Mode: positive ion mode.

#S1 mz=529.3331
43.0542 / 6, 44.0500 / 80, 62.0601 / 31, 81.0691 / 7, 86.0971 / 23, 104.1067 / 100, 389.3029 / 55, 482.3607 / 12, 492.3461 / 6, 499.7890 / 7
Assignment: Fragments with one fitting formula: 104.1067 C5H14NO+, 62.0601 C2H8NO+, 44.0500 C2H6N+. Possible markers: 104.1067 (choline). No confident formula. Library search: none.

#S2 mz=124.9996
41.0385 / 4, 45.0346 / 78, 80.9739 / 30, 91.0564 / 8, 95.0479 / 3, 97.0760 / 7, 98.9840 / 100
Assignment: Neutral losses: HPO3 to 45.0346. Best ion formula, uncertain: C2H6O4P+. This spectrum alone may not be enough to confirm it. (p = 0.83).
Structure candidates, most likely first: 0.28 O=P1(O)OCCO1 as [M+H]+; 0.06 2-Hydroxyethyl phosphate, O=P(O)(O)OCCO as [M+H-H2O]+; 0.66 other

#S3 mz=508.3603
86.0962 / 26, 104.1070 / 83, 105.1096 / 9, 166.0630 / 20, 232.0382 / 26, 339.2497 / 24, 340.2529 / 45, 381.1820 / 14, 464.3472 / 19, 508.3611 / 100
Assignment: Fragments with one fitting formula: 104.1070 C5H14NO+, 86.0962 C5H12N+. Possible markers: 104.1070 (choline). No confident formula. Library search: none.

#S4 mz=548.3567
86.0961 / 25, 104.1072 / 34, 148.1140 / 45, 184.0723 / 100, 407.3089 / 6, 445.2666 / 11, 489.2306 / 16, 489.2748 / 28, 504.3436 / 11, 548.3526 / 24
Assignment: Fragments with one fitting formula: 104.1072 C5H14NO+, 86.0961 C5H12N+. Possible markers: 104.1072 (choline). No confident formula. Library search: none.

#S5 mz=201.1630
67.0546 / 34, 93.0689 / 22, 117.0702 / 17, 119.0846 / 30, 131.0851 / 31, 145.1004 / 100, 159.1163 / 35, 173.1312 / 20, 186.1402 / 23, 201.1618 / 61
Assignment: Neutral losses: C2H4 to 173.1312, C3H6 to 159.1163, C4H8 to 145.1004. Tentative formulas, best first: C15H21+ 0.84. Under C15H21+: assigned ions: 159.1163 C12H15+, 145.1004 C11H13+, 131.0851 C10H11+, 119.0846 C9H11+, 93.0689 C7H9+, 67.0546 C5H7+. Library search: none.

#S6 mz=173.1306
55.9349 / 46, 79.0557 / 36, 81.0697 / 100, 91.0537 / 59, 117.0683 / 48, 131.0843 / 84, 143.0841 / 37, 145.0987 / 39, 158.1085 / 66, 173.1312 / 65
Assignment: Neutral losses: C2H4 to 145.0987, C3H6 to 131.0843, C4H8 to 117.0683. Fragments with one fitting formula: 91.0537 C7H7+, 81.0697 C6H9+. Possible markers: 91.0537 (benzyl or tropylium). No confident formula. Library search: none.

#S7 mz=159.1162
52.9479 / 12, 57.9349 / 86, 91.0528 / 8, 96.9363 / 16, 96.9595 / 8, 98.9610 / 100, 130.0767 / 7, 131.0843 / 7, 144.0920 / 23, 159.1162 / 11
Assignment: Best ion formula, uncertain: C12H15+. This spectrum alone may not be enough to confirm it. Some main peaks are unassigned, so the spectrum may be mixed.

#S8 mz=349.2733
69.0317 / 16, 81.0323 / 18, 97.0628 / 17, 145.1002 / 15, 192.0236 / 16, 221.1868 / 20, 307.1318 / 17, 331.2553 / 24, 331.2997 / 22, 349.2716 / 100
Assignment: Best ion formula, uncertain: C22H37O3+.

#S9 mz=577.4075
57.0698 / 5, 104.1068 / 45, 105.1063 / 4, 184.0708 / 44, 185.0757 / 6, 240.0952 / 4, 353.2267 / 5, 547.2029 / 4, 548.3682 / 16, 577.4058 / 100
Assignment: Fragments with one fitting formula: 104.1068 C5H14NO+, 57.0698 C4H9+. Possible markers: 104.1068 (choline). No confident formula. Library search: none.

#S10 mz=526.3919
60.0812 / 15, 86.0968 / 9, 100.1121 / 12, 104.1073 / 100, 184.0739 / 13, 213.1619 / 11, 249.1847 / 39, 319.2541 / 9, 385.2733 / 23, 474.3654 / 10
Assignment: Fragments with one fitting formula: 104.1073 C5H14NO+, 100.1121 C6H14N+, 60.0812 C3H10N+. Possible markers: 104.1073 (choline). No confident formula. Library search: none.

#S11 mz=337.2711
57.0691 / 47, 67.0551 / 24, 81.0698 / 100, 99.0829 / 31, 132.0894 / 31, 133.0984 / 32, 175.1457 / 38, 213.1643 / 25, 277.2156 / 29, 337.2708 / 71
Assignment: Fragments with one fitting formula: 81.0698 C6H9+, 57.0691 C4H9+. No confident formula. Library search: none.

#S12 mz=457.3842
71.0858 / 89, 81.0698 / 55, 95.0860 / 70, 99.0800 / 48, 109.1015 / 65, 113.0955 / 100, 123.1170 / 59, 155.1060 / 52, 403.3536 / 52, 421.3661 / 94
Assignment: Neutral losses: 3 H2O to 403.3536. Fragments with one fitting formula: 109.1015 C8H13+, 95.0860 C7H11+, 71.0858 C5H11+. No confident formula. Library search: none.

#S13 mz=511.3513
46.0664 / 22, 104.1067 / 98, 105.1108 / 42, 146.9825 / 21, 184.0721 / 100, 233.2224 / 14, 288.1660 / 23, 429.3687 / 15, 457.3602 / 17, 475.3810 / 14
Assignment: Fragments with one fitting formula: 104.1067 C5H14NO+. Possible markers: 104.1067 (choline). No confident formula. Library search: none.

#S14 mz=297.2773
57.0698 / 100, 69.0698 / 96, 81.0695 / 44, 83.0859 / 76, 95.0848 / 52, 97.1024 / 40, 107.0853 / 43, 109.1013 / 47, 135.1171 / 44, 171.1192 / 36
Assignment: Peaks explained: 95.0848 C7H11+, 83.0859 C6H11+, 69.0698 C5H9+, 57.0698 C4H9+. A weak lead: FA 18:1 methyl ester, C19H36O2, [M+H]+. (p = 0.61).

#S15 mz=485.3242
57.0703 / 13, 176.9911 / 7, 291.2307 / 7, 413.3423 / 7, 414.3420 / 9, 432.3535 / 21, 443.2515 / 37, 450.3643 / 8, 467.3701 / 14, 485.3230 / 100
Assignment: Peaks explained: 413.3423 C28H45O2+, 291.2307 C19H31O2+, 57.0703 C4H9+. Best ion formula, uncertain: C30H45O5+.

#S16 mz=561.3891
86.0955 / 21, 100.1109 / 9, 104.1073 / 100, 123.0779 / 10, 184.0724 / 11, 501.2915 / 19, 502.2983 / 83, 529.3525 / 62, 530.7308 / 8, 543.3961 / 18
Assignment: Fragments with one fitting formula: 104.1073 C5H14NO+, 86.0955 C5H12N+. Possible markers: 104.1073 (choline). No confident formula. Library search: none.

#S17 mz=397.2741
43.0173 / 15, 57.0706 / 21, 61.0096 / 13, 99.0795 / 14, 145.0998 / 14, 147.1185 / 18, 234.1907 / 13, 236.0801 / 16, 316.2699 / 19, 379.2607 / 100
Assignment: Tentative formulas, best first: C26H37O3+ 0.70. Under C26H37O3+: assigned ions: 379.2607 C26H35O2+, 57.0706 C4H9+, 43.0173 C2H3O+. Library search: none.

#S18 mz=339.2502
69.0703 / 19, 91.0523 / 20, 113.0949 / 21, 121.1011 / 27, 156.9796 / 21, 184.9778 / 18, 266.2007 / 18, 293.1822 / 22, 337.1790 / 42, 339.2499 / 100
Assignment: Fragments with one fitting formula: 121.1011 C9H13+, 69.0703 C5H9+. No confident formula. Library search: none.

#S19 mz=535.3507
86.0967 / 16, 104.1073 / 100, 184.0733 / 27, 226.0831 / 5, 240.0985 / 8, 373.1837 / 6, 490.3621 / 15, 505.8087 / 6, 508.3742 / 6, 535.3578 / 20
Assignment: Fragments with one fitting formula: 104.1073 C5H14NO+, 86.0967 C5H12N+. Possible markers: 104.1073 (choline). Tentative formulas, best first: C26H52N2O7P+ 0.10. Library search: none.

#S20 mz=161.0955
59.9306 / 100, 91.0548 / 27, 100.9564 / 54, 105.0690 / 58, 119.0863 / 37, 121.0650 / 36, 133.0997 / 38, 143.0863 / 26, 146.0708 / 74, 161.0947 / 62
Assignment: Neutral losses: H2O to 143.0863, CO to 133.0997, C2H2O to 119.0863. Best ion formula, uncertain: C11H13O+. This spectrum alone may not be enough to confirm it.

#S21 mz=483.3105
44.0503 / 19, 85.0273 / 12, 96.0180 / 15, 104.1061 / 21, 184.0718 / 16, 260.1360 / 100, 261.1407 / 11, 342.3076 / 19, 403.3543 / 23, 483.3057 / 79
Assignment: Neutral losses: SO3 to 403.3543. Fragments with one fitting formula: 104.1061 C5H14NO+. Possible markers: 104.1061 (choline). No confident formula. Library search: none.

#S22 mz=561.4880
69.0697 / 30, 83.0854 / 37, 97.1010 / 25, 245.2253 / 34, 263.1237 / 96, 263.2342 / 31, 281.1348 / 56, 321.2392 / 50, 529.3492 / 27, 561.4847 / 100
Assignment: Fragments with one fitting formula: 97.1010 C7H13+, 83.0854 C6H11+, 69.0697 C5H9+. No confident formula. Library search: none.

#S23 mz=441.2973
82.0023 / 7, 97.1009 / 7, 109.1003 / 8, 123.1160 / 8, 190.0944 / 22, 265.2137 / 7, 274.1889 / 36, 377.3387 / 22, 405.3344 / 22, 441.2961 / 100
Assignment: Fragments with one fitting formula: 123.1160 C9H15+, 109.1003 C8H13+, 97.1009 C7H13+. No confident formula. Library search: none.

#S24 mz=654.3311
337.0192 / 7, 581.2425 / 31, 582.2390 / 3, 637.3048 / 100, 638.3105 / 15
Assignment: Neutral losses: NH3 to 637.3048. Best ion formula, uncertain: C33H54NO8P2+. This spectrum alone may not be enough to confirm it. (p = 0.65).
Structure candidates for C33H50O8P2 [M+NH4]+, most likely first: 0.30 CC(C)(C)c1ccc(OP2(=O)OCC3(CO2)COP(=O)(Oc2ccc(C(C)(C)C)cc2C(C)(C)C)OC3)c(C(C)(C)C)c1; 0.70 other

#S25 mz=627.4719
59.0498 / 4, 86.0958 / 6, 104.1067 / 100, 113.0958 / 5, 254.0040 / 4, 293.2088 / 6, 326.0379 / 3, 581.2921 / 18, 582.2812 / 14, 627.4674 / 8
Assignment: Fragments with one fitting formula: 104.1067 C5H14NO+, 86.0958 C5H12N+. Possible markers: 104.1067 (choline). No confident formula. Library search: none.

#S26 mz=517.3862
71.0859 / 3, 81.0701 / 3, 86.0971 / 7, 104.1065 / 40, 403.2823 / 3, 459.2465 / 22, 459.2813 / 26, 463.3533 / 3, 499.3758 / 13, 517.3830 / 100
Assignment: Neutral losses: H2O to 499.3758. Fragments with one fitting formula: 104.1065 C5H14NO+, 86.0971 C5H12N+, 71.0859 C5H11+. Possible markers: 104.1065 (choline). No confident formula. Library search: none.

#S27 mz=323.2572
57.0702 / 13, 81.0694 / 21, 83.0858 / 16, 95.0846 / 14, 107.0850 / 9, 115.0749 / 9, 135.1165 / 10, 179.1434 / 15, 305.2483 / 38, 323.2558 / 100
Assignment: Neutral losses: H2O to 305.2483. Fragments: 305.2483 C20H33O2+, 179.1434 C12H19O+, 83.0858 C6H11+, 81.0694 C6H9+. Ion C20H35O3+, likely [M+H]+ of C20H34O3; structure open. (p = 0.83).
Structure candidates for C20H34O3 [M+H]+, most likely first: 0.30 CCCCCc1oc(CCCCCCCCC(=O)O)c(C)c1C; 0.09 9-(5-hexyl-3-methylfuran-2-yl)nonanoic acid, CCCCCCc1cc(C)c(CCCCCCCCC(=O)O)o1; 0.07 7-(5-heptyl-3,4-dimethylfuran-2-yl)heptanoic acid, CCCCCCCc1oc(CCCCCCC(=O)O)c(C)c1C; 0.54 other

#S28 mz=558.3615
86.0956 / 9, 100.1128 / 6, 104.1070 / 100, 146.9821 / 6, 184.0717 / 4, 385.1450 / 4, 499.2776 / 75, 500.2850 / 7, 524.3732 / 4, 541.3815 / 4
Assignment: Fragments with one fitting formula: 104.1070 C5H14NO+, 100.1128 C6H14N+, 86.0956 C5H12N+. Possible markers: 104.1070 (choline). No confident formula. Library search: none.

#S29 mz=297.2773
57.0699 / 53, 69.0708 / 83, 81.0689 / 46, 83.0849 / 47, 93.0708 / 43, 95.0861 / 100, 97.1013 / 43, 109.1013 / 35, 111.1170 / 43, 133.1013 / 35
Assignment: Main product ions: 95.0861 C7H11+, 57.0699 C4H9+. A weak lead: FA 18:1 methyl ester, C19H36O2, [M+H]+. (p = 0.61).

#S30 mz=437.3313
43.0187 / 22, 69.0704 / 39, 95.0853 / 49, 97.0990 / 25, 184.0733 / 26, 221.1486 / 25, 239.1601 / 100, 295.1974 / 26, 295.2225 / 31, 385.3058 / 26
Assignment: Fragments with one fitting formula: 95.0853 C7H11+, 69.0704 C5H9+. No confident formula. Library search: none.

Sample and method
Sample origin: Homo sapiens
Instrument: 6545 Q-TOF LC/MS
Title: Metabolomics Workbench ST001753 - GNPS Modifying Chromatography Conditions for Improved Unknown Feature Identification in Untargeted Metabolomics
Keywords: GNPS
